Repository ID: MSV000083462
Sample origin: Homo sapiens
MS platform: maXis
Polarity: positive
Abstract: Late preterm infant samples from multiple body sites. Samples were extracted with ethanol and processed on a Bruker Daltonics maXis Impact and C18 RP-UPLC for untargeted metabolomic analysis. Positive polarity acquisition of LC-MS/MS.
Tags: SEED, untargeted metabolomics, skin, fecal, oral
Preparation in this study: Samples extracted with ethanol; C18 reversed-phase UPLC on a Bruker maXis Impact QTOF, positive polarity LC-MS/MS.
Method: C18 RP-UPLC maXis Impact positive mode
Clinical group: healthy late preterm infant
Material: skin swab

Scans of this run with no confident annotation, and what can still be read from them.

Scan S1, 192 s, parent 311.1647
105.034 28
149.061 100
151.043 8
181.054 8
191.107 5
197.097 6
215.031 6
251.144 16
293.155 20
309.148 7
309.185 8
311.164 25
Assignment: Mass differences fit H2O to 293.155, C2H4O2 to 251.144. Tentative formulas, best first: C14H24N4O2P+ (score 0.21, explains 87%). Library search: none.

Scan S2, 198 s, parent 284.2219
70.065 100 C4H8N+
105.032 11 C7H5O+
112.089 65
125.059 6 C7H9O2+
167.109 6 C10H15O2+
177.132 6
179.004 5
181.053 26
182.057 7
197.017 8
215.027 9
237.032 8
265.143 10
Assignment: C16H30NO3+; most likely C16H29NO3 as [M+H]+. No structure assigned. (p = 0.78).
Chance of each structure for C16H29NO3 [M+H]+: 1-undecanoylpyrrolidine-2-carboxylic acid, CCCCCCCCCCC(=O)N1CCCC1C(=O)O (in silico), p=0.12; none of these, p=0.88

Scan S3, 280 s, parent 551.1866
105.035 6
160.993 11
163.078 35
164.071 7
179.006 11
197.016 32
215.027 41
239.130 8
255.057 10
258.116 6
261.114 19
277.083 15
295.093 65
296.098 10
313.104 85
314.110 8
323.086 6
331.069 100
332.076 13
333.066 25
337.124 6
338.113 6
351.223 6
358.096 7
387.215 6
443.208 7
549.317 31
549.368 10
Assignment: Tentative formulas, best first: C25H31N2O12+ (score 0.10, explains 85%). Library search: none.

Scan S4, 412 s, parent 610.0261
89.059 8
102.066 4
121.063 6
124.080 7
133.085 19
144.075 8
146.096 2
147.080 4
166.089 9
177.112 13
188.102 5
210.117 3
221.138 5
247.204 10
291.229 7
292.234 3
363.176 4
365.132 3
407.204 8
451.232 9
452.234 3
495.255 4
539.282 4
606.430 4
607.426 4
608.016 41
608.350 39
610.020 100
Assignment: Small ions: 144.075 C5H10N3O2+, 89.059 C4H9O2+. Often a marker: 89.059 (polyethylene glycol unit); isomers are possible. Formula: undetermined. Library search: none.
